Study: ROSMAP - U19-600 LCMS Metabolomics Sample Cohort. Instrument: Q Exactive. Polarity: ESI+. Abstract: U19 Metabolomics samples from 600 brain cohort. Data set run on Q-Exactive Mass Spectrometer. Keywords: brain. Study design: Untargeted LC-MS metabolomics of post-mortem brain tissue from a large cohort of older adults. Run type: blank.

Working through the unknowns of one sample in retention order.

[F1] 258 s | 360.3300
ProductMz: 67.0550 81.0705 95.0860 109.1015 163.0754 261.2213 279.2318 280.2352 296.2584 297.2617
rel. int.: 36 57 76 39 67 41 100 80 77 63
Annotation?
Fragments with one fitting formula: 109.1015 C8H13+, 95.0860 C7H11+, 81.0705 C6H9+.

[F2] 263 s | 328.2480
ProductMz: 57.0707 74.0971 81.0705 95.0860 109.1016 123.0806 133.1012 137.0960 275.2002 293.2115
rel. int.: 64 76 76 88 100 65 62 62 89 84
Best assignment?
Ion formula probably C18H34NO4+.
Peak assignments: 293.2115 C18H29O3+; 137.0960 C9H13O+; 133.1012 C10H13+; 123.0806 C8H11O+; 109.1016 C8H13+; 95.0860 C7H11+; 81.0705 C6H9+; 74.0971 C4H12N+; 57.0707 C4H9+

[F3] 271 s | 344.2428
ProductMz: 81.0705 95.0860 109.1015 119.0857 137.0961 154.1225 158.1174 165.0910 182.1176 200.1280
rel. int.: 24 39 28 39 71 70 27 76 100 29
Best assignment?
Ion formula probably C18H34NO5+.
Peak assignments: 200.1280 C10H18NO3+; 182.1176 C10H16NO2+; 165.0910 C10H13O2+; 158.1174 C8H16NO2+; 154.1225 C9H16NO+; 137.0961 C9H13O+; 119.0857 C9H11+; 109.1015 C8H13+; 95.0860 C7H11+; 81.0705 C6H9+

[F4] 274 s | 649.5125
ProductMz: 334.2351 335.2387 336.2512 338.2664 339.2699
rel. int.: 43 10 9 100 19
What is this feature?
Ion formula probably C36H70N2NaO6+. This ion alone may not settle the call.

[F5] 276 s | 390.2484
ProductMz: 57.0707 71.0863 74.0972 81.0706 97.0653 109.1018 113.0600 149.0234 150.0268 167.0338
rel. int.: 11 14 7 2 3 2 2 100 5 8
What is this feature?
Ion formula probably C19H36NO7+. The call may need more than this one scan.
Peak assignments: 167.0338 C8H7O4+; 149.0234 C8H5O3+; 74.0972 C4H12N+; 71.0863 C5H11+; 57.0707 C4H9+

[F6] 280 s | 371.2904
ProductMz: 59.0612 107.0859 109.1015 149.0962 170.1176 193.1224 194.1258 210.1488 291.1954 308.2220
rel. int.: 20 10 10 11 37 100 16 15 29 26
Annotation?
Ion formula probably C20H39N2O4+. This ion alone may not settle the call.
Peak assignments: 308.2220 C18H30NO3+; 210.1488 C12H20NO2+; 193.1224 C12H17O2+; 170.1176 C9H16NO2+; 149.0962 C10H13O+; 109.1015 C8H13+; 107.0859 C8H11+; 59.0612 C2H7N2+

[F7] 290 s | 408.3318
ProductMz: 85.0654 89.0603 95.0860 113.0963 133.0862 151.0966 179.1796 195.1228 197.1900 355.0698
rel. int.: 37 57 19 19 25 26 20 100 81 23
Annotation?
Likely formula C21H42O6 ([M+NH4]+, ion C21H46NO6+).
Peak assignments: 197.1900 C13H25O+; 195.1228 C8H19O5+; 179.1796 C13H23+; 151.0966 C6H15O4+; 113.0963 C7H13O+; 95.0860 C7H11+; 85.0654 C5H9O+

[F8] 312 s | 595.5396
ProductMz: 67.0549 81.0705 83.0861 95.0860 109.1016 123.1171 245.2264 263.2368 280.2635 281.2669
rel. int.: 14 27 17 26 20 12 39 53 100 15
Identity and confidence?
Ion formula probably C36H71N2O4+.
Peak assignments: 280.2635 C18H34NO+; 263.2368 C18H31O+; 245.2264 C18H29+; 123.1171 C9H15+; 109.1016 C8H13+; 95.0860 C7H11+; 83.0861 C6H11+; 81.0705 C6H9+; 67.0549 C5H7+

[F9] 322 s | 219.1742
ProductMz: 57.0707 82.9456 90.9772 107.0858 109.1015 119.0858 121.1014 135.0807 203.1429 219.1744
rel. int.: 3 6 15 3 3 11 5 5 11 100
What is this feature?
The ion is C15H23O+.
Peak assignments: 219.1744 C15H23O+ precursor; 203.1429 C14H19O+; 135.0807 C9H11O+; 119.0858 C9H11+; 109.1015 C8H13+; 107.0858 C8H11+; 57.0707 C4H9+

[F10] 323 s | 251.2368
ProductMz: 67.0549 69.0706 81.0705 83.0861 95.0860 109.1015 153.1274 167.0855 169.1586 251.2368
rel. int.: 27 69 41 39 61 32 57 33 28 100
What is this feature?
Likely formula C17H30O ([M+H]+, ion C17H31O+).
Peak assignments: 251.2368 C17H31O+ precursor; 169.1586 C11H21O+; 153.1274 C10H17O+; 109.1015 C8H13+; 95.0860 C7H11+; 83.0861 C6H11+; 81.0705 C6H9+; 69.0706 C5H9+; 67.0549 C5H7+
Candidates for C17H30O [M+H]+, with the chance of each: CCCCCCCCC(=O)C=CC1CCCCC1 (in silico), p=0.11; not listed, p=0.89

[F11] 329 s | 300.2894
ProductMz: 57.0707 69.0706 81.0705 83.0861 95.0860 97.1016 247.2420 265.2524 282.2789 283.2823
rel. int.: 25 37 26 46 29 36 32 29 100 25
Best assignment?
The ion is C18H38NO2+.
Peak assignments: 247.2420 C18H31+; 97.1016 C7H13+; 95.0860 C7H11+; 83.0861 C6H11+; 81.0705 C6H9+; 69.0706 C5H9+; 57.0707 C4H9+

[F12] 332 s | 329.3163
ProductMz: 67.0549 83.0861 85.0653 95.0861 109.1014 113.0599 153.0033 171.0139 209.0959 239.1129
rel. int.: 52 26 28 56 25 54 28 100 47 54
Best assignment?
Fragments with one fitting formula: 113.0599 C6H9O2+, 109.1014 C8H13+, 95.0861 C7H11+, 85.0653 C5H9O+, 83.0861 C6H11+, 67.0549 C5H7+.

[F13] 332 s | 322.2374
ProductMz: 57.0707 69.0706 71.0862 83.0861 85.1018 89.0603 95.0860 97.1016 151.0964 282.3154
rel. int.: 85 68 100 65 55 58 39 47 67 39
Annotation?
Likely formula C19H28O3 ([M+NH4]+, ion C19H32NO3+).
Peak assignments: 97.1016 C7H13+; 95.0860 C7H11+; 85.1018 C6H13+; 83.0861 C6H11+; 71.0862 C5H11+; 69.0706 C5H9+; 57.0707 C4H9+

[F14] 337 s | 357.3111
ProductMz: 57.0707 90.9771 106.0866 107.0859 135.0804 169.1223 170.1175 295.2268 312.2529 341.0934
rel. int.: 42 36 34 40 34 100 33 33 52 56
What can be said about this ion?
Ion formula probably C20H41N2O3+.
Peak assignments: 170.1175 C9H16NO2+; 169.1223 C10H17O2+; 135.0804 C9H11O+; 107.0859 C8H11+; 106.0866 C4H12NO2+; 57.0707 C4H9+

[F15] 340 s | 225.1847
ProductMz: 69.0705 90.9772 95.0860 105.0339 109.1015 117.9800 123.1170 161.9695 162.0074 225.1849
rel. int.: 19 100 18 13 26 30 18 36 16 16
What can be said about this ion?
Ion formula probably C14H25O2+. Some main peaks are unassigned, so the spectrum may be mixed.

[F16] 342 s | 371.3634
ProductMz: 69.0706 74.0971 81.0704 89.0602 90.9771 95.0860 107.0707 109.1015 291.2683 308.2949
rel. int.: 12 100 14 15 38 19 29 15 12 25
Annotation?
Ion formula probably C22H47N2O2+. This ion alone may not settle the call.
Peak assignments: 308.2949 C20H38NO+; 109.1015 C8H13+; 95.0860 C7H11+; 81.0704 C6H9+; 74.0971 C4H12N+; 69.0706 C5H9+

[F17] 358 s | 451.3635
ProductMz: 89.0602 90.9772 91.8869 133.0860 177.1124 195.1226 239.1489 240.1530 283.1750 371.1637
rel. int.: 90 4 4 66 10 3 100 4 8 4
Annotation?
Likely formula C24H50O7 ([M+H]+, ion C24H51O7+).
Peak assignments: 283.1750 C12H27O7+; 239.1489 C10H23O6+
Candidates for C24H50O7 [M+H]+, with the chance of each: Hexaethylene glycol monododecyl ether, CCCCCCCCCCCCOCCOCCOCCOCCOCCOCCO, p=0.13; not listed, p=0.87

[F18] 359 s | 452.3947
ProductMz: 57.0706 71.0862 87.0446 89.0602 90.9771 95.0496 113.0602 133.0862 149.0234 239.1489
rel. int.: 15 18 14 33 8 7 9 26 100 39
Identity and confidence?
Likely formula C24H50O6 ([M+NH4]+, ion C24H54NO6+). This scan alone may not settle the call.
Peak assignments: 239.1489 C10H23O6+; 113.0602 C6H9O2+; 95.0496 C6H7O+; 87.0446 C4H7O2+; 71.0862 C5H11+; 57.0706 C4H9+
Candidates for C24H50O6 [M+NH4]+, with the chance of each: CCCCCCCCCCCCCCOCCOCCOCCOCCOCCO, p=0.39; not listed, p=0.61

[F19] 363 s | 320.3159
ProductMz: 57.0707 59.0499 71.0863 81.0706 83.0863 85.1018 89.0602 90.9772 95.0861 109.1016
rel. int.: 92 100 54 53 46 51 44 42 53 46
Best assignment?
Fragments with one fitting formula: 109.1016 C8H13+, 95.0861 C7H11+, 89.0602 C4H9O2+, 85.1018 C6H13+, 83.0863 C6H11+, 81.0706 C6H9+.

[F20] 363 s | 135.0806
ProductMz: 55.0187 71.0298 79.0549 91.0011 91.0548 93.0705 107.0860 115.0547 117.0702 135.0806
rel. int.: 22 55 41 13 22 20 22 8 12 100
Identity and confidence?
The ion is C9H11O+.
Peak assignments: 135.0806 C9H11O+ precursor; 117.0702 C9H9+; 107.0860 C8H11+; 93.0705 C7H9+; 91.0548 C7H7+; 79.0549 C6H7+; 55.0187 C3H3O+

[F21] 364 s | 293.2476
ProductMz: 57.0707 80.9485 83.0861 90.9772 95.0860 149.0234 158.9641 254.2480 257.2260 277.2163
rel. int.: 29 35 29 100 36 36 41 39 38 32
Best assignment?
The ion is C19H33O2+.
Peak assignments: 277.2163 C18H29O2+; 95.0860 C7H11+; 83.0861 C6H11+; 57.0707 C4H9+

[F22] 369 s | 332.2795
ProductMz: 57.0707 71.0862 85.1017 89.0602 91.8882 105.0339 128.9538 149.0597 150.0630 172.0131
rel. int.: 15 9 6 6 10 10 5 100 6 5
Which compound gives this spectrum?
Ion formula probably C18H38NO4+.

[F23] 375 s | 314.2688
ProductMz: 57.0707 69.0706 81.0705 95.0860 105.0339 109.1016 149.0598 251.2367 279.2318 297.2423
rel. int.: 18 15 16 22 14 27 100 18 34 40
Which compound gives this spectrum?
Likely formula C18H32O3 ([M+NH4]+, ion C18H36NO3+).
Peak assignments: 279.2318 C18H31O2+; 109.1016 C8H13+; 105.0339 C7H5O+; 95.0860 C7H11+; 81.0705 C6H9+; 69.0706 C5H9+; 57.0707 C4H9+

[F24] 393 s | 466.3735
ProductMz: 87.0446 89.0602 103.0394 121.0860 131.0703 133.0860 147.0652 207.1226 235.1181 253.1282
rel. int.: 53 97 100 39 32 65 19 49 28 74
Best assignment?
Likely formula C24H48O7 ([M+NH4]+, ion C24H52NO7+).
Peak assignments: 253.1282 C10H21O7+; 235.1181 C10H19O6+; 207.1226 C9H19O5+; 147.0652 C6H11O4+; 131.0703 C6H11O3+; 103.0394 C4H7O3+; 87.0446 C4H7O2+

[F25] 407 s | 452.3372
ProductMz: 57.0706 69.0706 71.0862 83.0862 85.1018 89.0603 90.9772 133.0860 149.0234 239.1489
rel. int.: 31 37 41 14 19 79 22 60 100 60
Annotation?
Likely formula C26H42O5 ([M+NH4]+, ion C26H46NO5+).
Peak assignments: 149.0234 C8H5O3+; 85.1018 C6H13+; 83.0862 C6H11+; 71.0862 C5H11+; 69.0706 C5H9+; 57.0706 C4H9+

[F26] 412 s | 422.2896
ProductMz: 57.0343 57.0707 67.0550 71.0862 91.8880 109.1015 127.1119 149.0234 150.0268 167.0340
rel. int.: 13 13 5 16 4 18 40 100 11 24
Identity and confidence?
Likely formula C24H36O5 ([M+NH4]+, ion C24H40NO5+). Likely class: Benzene and substituted derivatives.
Peak assignments: 167.0340 C8H7O4+; 149.0234 C8H5O3+; 127.1119 C8H15O+; 109.1015 C8H13+; 71.0862 C5H11+; 67.0550 C5H7+; 57.0707 C4H9+; 57.0343 C3H5O+

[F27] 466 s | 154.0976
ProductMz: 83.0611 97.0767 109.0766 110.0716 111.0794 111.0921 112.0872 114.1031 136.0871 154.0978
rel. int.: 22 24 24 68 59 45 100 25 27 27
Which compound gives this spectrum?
[M+H]+ of C7H11N3O; best candidate, uncertain: N-Acetylhistamine, CC(=O)NCCc1c[nH]cn1.
Peak assignments: 154.0978 C7H12N3O+ precursor; 136.0871 C7H10N3+; 112.0872 C5H10N3+; 111.0921 C6H11N2+; 110.0716 C5H8N3+; 109.0766 C6H9N2+; 97.0767 C5H9N2+; 83.0611 C4H7N2+
Candidates for C7H11N3O [M+H]+, with the chance of each: N-Acetylhistamine, CC(=O)NCCc1c[nH]cn1, p=0.57; not listed, p=0.43

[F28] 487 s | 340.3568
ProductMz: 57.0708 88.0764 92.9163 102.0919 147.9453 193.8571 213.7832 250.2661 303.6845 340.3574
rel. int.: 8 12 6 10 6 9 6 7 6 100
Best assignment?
Ion formula probably C22H46NO+.
Peak assignments: 340.3574 C22H46NO+ precursor; 102.0919 C5H12NO+; 88.0764 C4H10NO+; 57.0708 C4H9+
Candidates for C22H45NO [M+H]+, with the chance of each: Docosanamide, CCCCCCCCCCCCCCCCCCCCCC(N)=O, p=0.30; 4-octadecylmorpholine, CCCCCCCCCCCCCCCCCCN1CCOCC1, p=0.08; 4-(16-methylheptadecyl)morpholine, CC(C)CCCCCCCCCCCCCCCN1CCOCC1, p=0.03; not listed, p=0.59

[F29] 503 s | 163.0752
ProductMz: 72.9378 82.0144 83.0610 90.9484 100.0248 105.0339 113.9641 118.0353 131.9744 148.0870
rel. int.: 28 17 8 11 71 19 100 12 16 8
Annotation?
Ion formula probably C10H11O2+. The call may need more than this one scan. Some main peaks are unassigned, so the spectrum may be mixed.

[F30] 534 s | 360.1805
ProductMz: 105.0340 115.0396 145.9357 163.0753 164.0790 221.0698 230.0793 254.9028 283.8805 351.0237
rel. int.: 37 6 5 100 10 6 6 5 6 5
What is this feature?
[M+NH4]+ of C20H22O5; best candidate, uncertain: Di(propylene glycol) dibenzoate, CC(COCC(C)OC(=O)c1ccccc1)OC(=O)c1ccccc1. Likely class: Benzene and substituted derivatives.
Peak assignments: 163.0753 C10H11O2+; 115.0396 C5H7O3+; 105.0340 C7H5O+
Candidates for C20H22O5 [M+NH4]+, with the chance of each: Di(propylene glycol) dibenzoate, CC(COCC(C)OC(=O)c1ccccc1)OC(=O)c1ccccc1, p=0.61; 2-(2-benzoyloxypropoxy)propyl benzoate, CC(COC(=O)c1ccccc1)OCC(C)OC(=O)c1ccccc1, p=0.14; 2-(1-benzoyloxypropan-2-yloxy)propyl benzoate, CC(COC(=O)c1ccccc1)OC(C)COC(=O)c1ccccc1, p=0.06; 3-(3-benzoyloxypropoxy)propyl benzoate, O=C(OCCCOCCCOC(=O)c1ccccc1)c1ccccc1, p=0.04; not listed, p=0.15

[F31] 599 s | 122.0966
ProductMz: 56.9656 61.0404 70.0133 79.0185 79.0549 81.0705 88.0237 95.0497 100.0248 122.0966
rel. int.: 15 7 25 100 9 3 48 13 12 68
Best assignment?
Ion formula probably C8H12N+. The call may need more than this one scan. Some main peaks are unassigned, so the spectrum may be mixed.
